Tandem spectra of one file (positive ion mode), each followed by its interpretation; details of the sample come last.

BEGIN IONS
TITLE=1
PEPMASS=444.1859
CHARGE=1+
409.1515 999
391.1382 974 C20H23O8+ (2 H2O + NH3 lost)
345.1332 701 C19H21O6+ (CH9NO4 lost)
363.1437 693 C19H23O7+ (CH7NO3 lost)
101.0601 584 C5H9O2+
99.0445 469 C5H7O2+
373.1277 437 C20H21O7+ (H9NO3 lost)
173.0809 371 C8H13O4+
97.0288 364 C5H5O2+
317.1383 363 C18H21O5+ (C2H9NO5 lost)
END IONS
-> C20H30NO10+; most likely C20H26O10 as [M+NH4]+. No structure assigned. (p = 0.94). Eluted at 253 s.

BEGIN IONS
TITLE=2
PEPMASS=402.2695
103.0757 999 C5H11O2+
89.0602 775 C4H9O2+
133.0860 517 C6H13O3+
147.1015 343 C7H15O3+
367.1388 298
349.1277 265
321.1331 237
385.2427 208 C17H37O9+ (NH3 lost)
303.1227 195
177.1122 133 C8H17O4+
END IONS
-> [M+NH4]+ of C17H36O9; a weak lead is COCCOCCOCCOCCOCCOCCOCCOCCO or something close to it. (p = 0.52). Eluted at 254 s.
Chance of each structure for C17H36O9 [M+NH4]+: COCCOCCOCCOCCOCCOCCOCCOCCO, p=0.35; not listed, p=0.65

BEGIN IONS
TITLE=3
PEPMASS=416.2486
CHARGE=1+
89.0602 999 C4H9O2+
133.0860 674 C6H13O3+
117.0548 307 C5H9O3+
371.2275 191 C16H35O9+ (CH3NO lost)
177.1121 174 C8H17O4+
363.1428 136
381.1156 117
317.1375 108
335.1111 98
381.1537 95
END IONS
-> [M+NH4]+ of C17H34O10; a weak lead is COC(=O)COCCOCCOCCOCCOCCOCCOCCO or something close to it. Likely class: Carboxylic acids and derivatives. (p = 0.52). Eluted at 255 s.
Chance of each structure for C17H34O10 [M+NH4]+: COC(=O)COCCOCCOCCOCCOCCOCCOCCO, p=0.38; not listed, p=0.62

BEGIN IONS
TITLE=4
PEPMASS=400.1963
365.1228 999
319.1178 742 C17H19O6+ (C2H11NO2 lost)
347.1496 719 C19H23O6+ (2 H2O + NH3 lost)
365.1606 646 C19H25O7+ (H2O + NH3 lost)
347.1122 635
383.1295 602
337.1284 553 C17H21O7+ (C2H9NO lost)
301.1437 548 C18H21O4+ (CH9NO4 lost)
319.1544 465 C18H23O5+ (CH7NO3 lost)
301.1073 450 C17H17O5+ (C2H13NO3 lost)
END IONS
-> C19H30NO8+; most likely C19H26O8 as [M+NH4]+. No structure assigned. (p = 0.94). Eluted at 258 s.

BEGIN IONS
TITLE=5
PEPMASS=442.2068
407.1337 999
361.1282 730 C19H21O7+ (C2H11NO2 lost)
389.1224 647
389.1606 556 C21H25O7+ (2 H2O + NH3 lost)
379.1386 479 C19H23O8+ (C2H9NO lost)
407.1734 479
315.1226 459 C18H19O5+ (C3H13NO4 lost)
343.1545 455 C20H23O5+ (CH9NO4 lost)
343.1175 446 C19H19O6+ (C2H13NO3 lost)
371.1499 428 C21H23O6+ (H9NO3 lost)
END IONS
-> C21H32NO9+; most likely C21H28O9 as [M+NH4]+. No structure assigned. (p = 0.90). Eluted at 260 s.

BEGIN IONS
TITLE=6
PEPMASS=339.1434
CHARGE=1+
339.1432 999 C17H23O7+ (precursor)
321.1381 523
303.1236 505 C17H19O5+ (2 H2O lost)
275.1283 481 C16H19O4+ (CH2O2 + H2O lost)
257.1175 405 C16H17O3+ (CH6O4 lost)
229.1219 363 C15H17O2+ (C2H6O5 lost)
215.1066 298 C14H15O2+ (C3H8O5 lost)
187.1113 295 C13H15O+ (C4H8O6 lost)
322.1304 290
173.0961 289 C12H13O+ (C5H10O6 lost)
END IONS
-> C17H23O7+; most likely C17H22O7 as [M+H]+. No structure assigned. (p = 0.93). Eluted at 261 s.

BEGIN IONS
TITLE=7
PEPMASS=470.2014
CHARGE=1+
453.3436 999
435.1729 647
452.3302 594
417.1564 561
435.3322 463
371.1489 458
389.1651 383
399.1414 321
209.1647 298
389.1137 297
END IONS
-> C22H32NO10+; most likely C22H28O10 as [M+NH4]+. No structure assigned. Eluted at 261 s.

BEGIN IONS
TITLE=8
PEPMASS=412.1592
377.1609 999
377.1221 811
359.1497 730
331.1547 604
331.1175 593 C18H19O6+ (CH7NO3 lost)
395.1335 567 C19H23O9+ (NH3 lost)
313.1438 561
395.1716 478
359.1117 442
349.1282 405 C18H21O7+ (CH5NO2 lost)
END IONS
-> C19H26NO9+; most likely C19H22O9 as [M+NH4]+. No structure assigned. (p = 0.90). Eluted at 267 s.

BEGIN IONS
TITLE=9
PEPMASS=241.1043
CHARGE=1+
241.1050 999 C10H18NaO5+ (precursor)
177.0910 398
107.0858 395 C8H11+ (C2H7NaO5 lost)
223.1321 389
181.0861 337 C10H13O3+ (H5NaO2 lost)
195.1017 296
223.0968 276
99.0445 274 C5H7O2+ (C5H11NaO3 lost)
149.0961 257 C10H13O+ (H5NaO4 lost)
135.0804 255 C9H11O+ (CH7NaO4 lost)
END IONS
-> Best ion formula, uncertain: C10H18NaO5+. This ion alone may not settle the call. (p = 0.75). Eluted at 269 s.

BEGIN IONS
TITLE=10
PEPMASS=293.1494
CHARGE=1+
293.1488 999 C15H21N2O4+ (precursor)
248.1280 258 C14H18NO3+ (CH3NO lost)
247.1430 147
206.0811 137 C11H12NO3+ (C4H9NO lost)
124.0759 127 C7H10NO+ (C8H11NO3 lost)
275.1337 95
229.1220 88
230.1172 85 C14H16NO2+ (CH5NO2 lost)
220.0969 83 C12H14NO3+ (C3H7NO lost)
233.0802 82
END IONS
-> C15H21N2O4+; most likely C15H20N2O4 as [M+H]+. No structure assigned. (p = 0.71). Eluted at 275 s.
Chance of each structure for C15H20N2O4 [M+H]+: Bripiodionen, CC(C)C1OC(=C2C(=O)C(CC(N)=O)N=C2O)C=CC1C, p=0.11; Epiderstatin, CC1CC(C)C(O)=NC1=CC(=O)CC1CC(=O)N=C(O)C1, p=0.08; not listed, p=0.81

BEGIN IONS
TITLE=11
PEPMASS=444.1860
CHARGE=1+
409.1483 999
391.1377 888
345.1328 681 C19H21O6+ (CH9NO4 lost)
363.1434 622 C19H23O7+ (CH7NO3 lost)
317.1381 384 C18H21O5+ (C2H9NO5 lost)
373.1268 341
427.1615 329 C20H27O10+ (NH3 lost)
345.1701 303
391.1773 286
299.1275 277 C18H19O4+ (C2H11NO6 lost)
END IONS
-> C20H30NO10+; most likely C20H26O10 as [M+NH4]+. No structure assigned. (p = 0.97). Eluted at 277 s.

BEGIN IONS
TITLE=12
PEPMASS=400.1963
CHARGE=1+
365.1219 999
365.1602 943 C19H25O7+ (H2O + NH3 lost)
347.1494 893 C19H23O6+ (2 H2O + NH3 lost)
301.1433 768 C18H21O4+ (CH9NO4 lost)
319.1541 715 C18H23O5+ (CH7NO3 lost)
319.1176 708 C17H19O6+ (C2H11NO2 lost)
347.1118 615
329.1384 584 C19H21O5+ (H9NO3 lost)
337.1279 549 C17H21O7+ (C2H9NO lost)
383.1323 422
END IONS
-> C19H30NO8+; most likely C19H26O8 as [M+NH4]+. No structure assigned. (p = 0.98). Eluted at 279 s.

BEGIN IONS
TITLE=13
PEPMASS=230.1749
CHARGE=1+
174.1125 999 C8H16NO3+ (piece *OC(=O)N1CCCCC1CCO)
130.1227 354 C7H16NO+ (piece *N1CCCCC1CCO)
230.1749 332 C12H24NO3+ (precursor)
112.1124 304 C7H14N+ (C5H10O3 lost)
END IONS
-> Likely Icaridin, CCC(C)OC(=O)N1CCCCC1CCO (C12H23NO3, [M+H]+). Likely class: Piperidines. (p = 0.81). Eluted at 280 s.
Chance of each structure for C12H23NO3 [M+H]+: Icaridin, CCC(C)OC(=O)N1CCCCC1CCO, p=0.81; not listed, p=0.19

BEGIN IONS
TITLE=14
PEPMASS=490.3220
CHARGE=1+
103.0758 999 C5H11O2+ (piece *CCOCCOC)
89.0602 837 C4H9O2+
133.0860 628 C6H13O3+
147.1015 395 C7H15O3+ (piece *CCOCCOCCOC)
177.1125 157 C8H17O4+
473.2972 118 C21H45O11+ (NH3 lost)
87.0447 93 C4H7O2+
391.1309 91
437.1327 90
409.1477 62
END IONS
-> Likely COCCOCCOCCOCCOCCOCCOCCOCCOCCOCCO (C21H44O11, [M+NH4]+). Likely class: Organooxygen compounds. (p = 0.73). Eluted at 280 s.
Chance of each structure for C21H44O11 [M+NH4]+: COCCOCCOCCOCCOCCOCCOCCOCCOCCOCCO, p=0.73; not listed, p=0.27

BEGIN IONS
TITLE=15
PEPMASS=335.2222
89.0602 999
133.0860 588
177.1121 175
80.0550 141
102.0679 135
87.0445 82 C4H7O2+
124.0810 70
155.0986 62
317.1399 54
199.1254 49
END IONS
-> C20H31O4+; most likely C20H30O4 as [M+H]+. No structure assigned. (p = 0.77). Eluted at 283 s.
Chance of each structure for C20H30O4 [M+H]+: Prostaglandin J2, CCCCCC(O)C=CC1C(=O)C=CC1CC=CCCCC(=O)O, p=0.28; not listed, p=0.72

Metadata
Source given for the study: environmental samples
Mass spectrometer: Q Exactive
Sample metadata: material: seawater dissolved organic matter; extract: solid phase extraction (PPL), methanol elution; setting: reef; depth (m): 10; method: C18 reverse phase, Q Exactive
Study: DOM samples from Aruba 2019
